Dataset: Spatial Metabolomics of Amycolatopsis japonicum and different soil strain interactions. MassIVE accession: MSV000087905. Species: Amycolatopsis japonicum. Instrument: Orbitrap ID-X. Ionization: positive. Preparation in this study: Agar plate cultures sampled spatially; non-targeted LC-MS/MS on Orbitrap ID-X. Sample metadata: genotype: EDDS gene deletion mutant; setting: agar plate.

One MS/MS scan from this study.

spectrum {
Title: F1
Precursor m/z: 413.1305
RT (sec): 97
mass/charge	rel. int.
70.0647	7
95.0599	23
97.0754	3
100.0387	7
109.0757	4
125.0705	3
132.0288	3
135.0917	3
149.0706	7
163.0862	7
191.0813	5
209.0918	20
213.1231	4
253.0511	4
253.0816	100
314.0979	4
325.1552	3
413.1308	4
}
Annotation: Ranked ion formulas (unconfirmed): C16H21N4O9+ (score 0.76, explains 90%). If right, neutral C16H20N4O9, [M+H]+. Under C16H21N4O9+: fragments: 253.0816 C11H13N2O5+, 209.0918 C10H13N2O3+, 191.0813 C10H11N2O2+, 163.0862 C9H11N2O+, 149.0706 C8H9N2O+, 109.0757 C6H9N2+, 100.0387 C4H6NO2+, 95.0599 C5H7N2+, 70.0647 C4H8N+. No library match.
